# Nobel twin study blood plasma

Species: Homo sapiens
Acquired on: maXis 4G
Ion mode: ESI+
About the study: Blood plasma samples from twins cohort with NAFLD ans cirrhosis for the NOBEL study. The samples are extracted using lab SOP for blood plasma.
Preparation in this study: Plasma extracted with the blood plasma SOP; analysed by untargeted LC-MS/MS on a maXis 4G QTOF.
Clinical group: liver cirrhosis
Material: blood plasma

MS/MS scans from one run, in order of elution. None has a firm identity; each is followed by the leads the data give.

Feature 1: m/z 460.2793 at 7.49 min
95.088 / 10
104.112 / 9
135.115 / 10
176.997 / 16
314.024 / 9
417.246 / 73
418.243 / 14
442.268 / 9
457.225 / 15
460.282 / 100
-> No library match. No confident formula. Precursor loses H2O to 442.268.

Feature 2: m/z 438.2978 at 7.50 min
142.021 / 4
198.051 / 4 "C5H13NO5P+"
266.285 / 30 "C18H36N+"
267.286 / 9
284.294 / 6 "C18H38NO+"
338.282 / 3 "C17H41NO3P+"
364.262 / 3
420.288 / 11 "C21H43NO5P+"
421.290 / 3
438.299 / 100 "C21H45NO6P+ (precursor)"
-> Tentatively the lipid LPE O-16:1 (C21H44NO6P, [M+H]+).

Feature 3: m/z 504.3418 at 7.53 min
104.107 / 23 "C5H14NO+"
105.107 / 5
184.071 / 7
443.247 / 5
445.266 / 29 "C21H43NaO6P+"
446.267 / 11
447.289 / 4
463.244 / 4
502.331 / 8
504.343 / 100 "C24H52NNaO6P+ (precursor)"
-> Tentatively the lipid LPC O-16:0 (C24H52NO6P, [M+Na]+).

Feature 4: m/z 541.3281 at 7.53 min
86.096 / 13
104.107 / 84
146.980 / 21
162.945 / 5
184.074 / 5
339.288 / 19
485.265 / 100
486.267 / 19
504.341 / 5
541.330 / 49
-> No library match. No confident formula. Precursor loses C4H8 to 485.265. Small ions: 104.107 C5H14NO+, 86.096 C5H12N+. Commonly read as 104.107 (choline), though other structures fit.

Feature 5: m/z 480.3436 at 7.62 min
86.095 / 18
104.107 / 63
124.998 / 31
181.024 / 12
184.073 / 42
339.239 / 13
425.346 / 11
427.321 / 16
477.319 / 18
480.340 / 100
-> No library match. No confident formula. Small ions: 104.107 C5H14NO+, 86.095 C5H12N+. Commonly read as 104.107 (choline), though other structures fit.

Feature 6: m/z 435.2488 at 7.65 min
95.085 / 18 "C7H11+"
98.983 / 15
155.011 / 75 "C3H8O5P+"
173.020 / 19 "C3H10O6P+"
245.228 / 23
263.237 / 100 "C18H31O+"
264.242 / 15
337.276 / 100
338.282 / 16
417.247 / 37
-> Tentatively the lipid LPA 18:2 (C21H39O7P, [M+H]+). This scan alone may not settle the call.

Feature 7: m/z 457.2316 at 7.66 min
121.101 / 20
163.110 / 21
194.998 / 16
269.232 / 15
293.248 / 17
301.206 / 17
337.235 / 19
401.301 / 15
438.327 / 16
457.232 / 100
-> Ion formula probably C21H39NaO7P+. Another ion of the same compound would help confirm this.

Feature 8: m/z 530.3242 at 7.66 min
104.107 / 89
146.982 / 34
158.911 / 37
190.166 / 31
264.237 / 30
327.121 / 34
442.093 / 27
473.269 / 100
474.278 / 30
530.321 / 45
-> Ion formula C27H49NO7P+; adduct and structure open. This scan alone may not settle the call.

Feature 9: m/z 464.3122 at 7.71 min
155.010 / 10 "C3H8O5P+"
173.020 / 9 "C3H10O6P+"
198.050 / 5
292.299 / 70 "C20H38N+"
293.304 / 13
310.313 / 20
312.325 / 5 "C20H42NO+"
446.296 / 9
447.311 / 6
464.315 / 100 "C23H47NO6P+ (precursor)"
-> Probably LPE O-18:2, C23H46NO6P, as [M+H]+.

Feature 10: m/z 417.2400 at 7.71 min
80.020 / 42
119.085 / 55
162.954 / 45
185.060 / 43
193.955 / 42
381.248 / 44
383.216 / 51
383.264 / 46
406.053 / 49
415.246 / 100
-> Ion formula probably C21H38O6P+. This scan alone may not settle the call. Some main peaks are unassigned, so the spectrum may be mixed.

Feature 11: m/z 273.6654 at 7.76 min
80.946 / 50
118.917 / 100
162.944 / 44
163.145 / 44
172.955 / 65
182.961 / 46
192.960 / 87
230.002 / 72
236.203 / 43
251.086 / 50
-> Reads as inorganic or metal-containing ion. This scan alone may not settle the call.

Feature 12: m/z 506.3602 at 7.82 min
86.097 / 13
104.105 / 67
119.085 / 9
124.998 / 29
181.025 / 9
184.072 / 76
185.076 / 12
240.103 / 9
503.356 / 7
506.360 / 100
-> Ion formula C26H53NO6P+; adduct and structure open. This scan alone may not settle the call.

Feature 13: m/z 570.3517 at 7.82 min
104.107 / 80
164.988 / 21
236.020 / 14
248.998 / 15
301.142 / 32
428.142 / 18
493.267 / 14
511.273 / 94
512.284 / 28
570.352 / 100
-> Ion formula probably C28H54NNaO7P+.

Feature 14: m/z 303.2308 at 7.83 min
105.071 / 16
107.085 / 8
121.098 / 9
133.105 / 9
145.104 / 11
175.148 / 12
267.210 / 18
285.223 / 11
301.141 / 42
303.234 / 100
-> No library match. No confident formula. Small ions: 107.085 C8H11+.

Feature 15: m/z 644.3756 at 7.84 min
140.068 / 22
188.094 / 30
301.147 / 36 "C11H25O9+"
341.308 / 100 "C24H39N+•"
342.306 / 37
560.335 / 39 "C28H51NO8P+"
561.373 / 22 "C26H58O10P+"
608.354 / 33 "C29H55NO10P+"
609.369 / 22
644.380 / 42 "C29H59NO12P+ (precursor)"
-> Ion formula probably C29H59NO12P+.
Ranked candidates for C29H58NO12P [M+H]+: CCCCCCCCCCCCCCCCCC(=O)OC(CO)COP(=O)(O)OCCNCC1(O)OCC(O)C(O)C1O: 0.14; CCCCCCCCCCCCCCCCCC(=O)OCC(O)COP(=O)(O)OCCNCC1(O)OCC(O)C(O)C1O: 0.09; something else: 0.77

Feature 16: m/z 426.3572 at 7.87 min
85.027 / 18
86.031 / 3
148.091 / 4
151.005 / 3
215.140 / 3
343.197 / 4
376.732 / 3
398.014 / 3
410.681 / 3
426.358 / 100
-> Ion formula C25H48NO4+; adduct and structure open. This scan alone may not settle the call.

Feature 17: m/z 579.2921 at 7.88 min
134.019 / 7
195.139 / 7
301.138 / 100 "C16H22NaO4+"
302.143 / 10
303.140 / 7
369.217 / 10 "C25H30NaO+"
476.318 / 8
534.040 / 7
536.134 / 6
546.333 / 7
-> Ion formula probably C32H44NaO8+.

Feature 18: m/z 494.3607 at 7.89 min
104.107 / 34 "C5H14NO+"
184.072 / 100 "C5H15NO4P+"
258.021 / 12
326.868 / 12
335.185 / 15
343.179 / 12
343.372 / 13
475.325 / 17
491.335 / 12
494.360 / 65 "C25H53NO6P+ (precursor)"
-> Ion formula probably C25H53NO6P+.

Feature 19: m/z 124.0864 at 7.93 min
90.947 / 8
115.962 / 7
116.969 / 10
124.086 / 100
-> Ion formula probably C6H10N3+.

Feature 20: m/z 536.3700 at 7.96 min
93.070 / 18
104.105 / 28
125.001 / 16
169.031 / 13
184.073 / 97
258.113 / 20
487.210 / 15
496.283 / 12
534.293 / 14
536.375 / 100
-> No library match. No confident formula. Small ions: 93.070 C7H9+.

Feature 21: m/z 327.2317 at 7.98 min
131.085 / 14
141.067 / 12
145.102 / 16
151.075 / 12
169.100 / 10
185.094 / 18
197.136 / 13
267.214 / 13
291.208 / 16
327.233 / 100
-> Ion formula C22H31O2+; adduct and structure open.

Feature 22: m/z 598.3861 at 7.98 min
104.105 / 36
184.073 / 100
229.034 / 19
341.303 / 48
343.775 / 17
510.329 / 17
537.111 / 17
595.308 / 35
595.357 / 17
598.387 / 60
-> Ion formula probably C32H57NO7P+.

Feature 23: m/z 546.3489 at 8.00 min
82.944 / 8
86.096 / 10 "C5H12N+"
146.980 / 53 "C2H5NaO4P+"
184.075 / 14 "C12H10NO+"
285.280 / 10
341.305 / 43 "C21H41O3+"
487.280 / 18 "C23H45NaO7P+"
508.502 / 11
526.989 / 15
546.353 / 100 "C26H54NNaO7P+ (precursor)"
-> C26H54NNaO7P+; most likely C26H54NO7P as [M+Na]+. No structure assigned. Likely class: Glycerophospholipids. This scan alone may not settle the call.

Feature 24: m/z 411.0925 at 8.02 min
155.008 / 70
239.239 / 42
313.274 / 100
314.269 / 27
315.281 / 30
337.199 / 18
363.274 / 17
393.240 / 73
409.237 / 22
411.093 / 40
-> Ion formula probably C20H15F3N2NaO3+. Another ion of the same compound would help confirm this. Some main peaks are unassigned, so the spectrum may be mixed.

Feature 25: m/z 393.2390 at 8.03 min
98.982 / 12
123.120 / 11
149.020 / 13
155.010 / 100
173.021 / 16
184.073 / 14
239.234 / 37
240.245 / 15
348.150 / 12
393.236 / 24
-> Ion formula probably C19H38O6P+.

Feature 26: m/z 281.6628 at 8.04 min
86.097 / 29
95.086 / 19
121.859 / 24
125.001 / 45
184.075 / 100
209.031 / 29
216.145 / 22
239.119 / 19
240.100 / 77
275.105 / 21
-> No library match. No confident formula.

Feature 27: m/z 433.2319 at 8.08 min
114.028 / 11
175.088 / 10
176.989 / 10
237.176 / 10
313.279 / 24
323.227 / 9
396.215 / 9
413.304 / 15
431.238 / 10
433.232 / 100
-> Ion formula probably C19H39NaO7P+.

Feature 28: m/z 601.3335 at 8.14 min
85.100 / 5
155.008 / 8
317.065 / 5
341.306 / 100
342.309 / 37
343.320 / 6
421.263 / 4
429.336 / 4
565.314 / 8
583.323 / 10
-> Ion formula probably C27H54O12P+. This scan alone may not settle the call.

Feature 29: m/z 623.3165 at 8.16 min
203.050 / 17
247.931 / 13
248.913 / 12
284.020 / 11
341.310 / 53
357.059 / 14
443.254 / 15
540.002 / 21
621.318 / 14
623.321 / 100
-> Ion formula probably C27H53NaO12P+. This scan alone may not settle the call.

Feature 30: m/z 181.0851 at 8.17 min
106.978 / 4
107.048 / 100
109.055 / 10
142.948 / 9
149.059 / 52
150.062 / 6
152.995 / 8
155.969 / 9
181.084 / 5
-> Ion formula probably C10H13O3+.
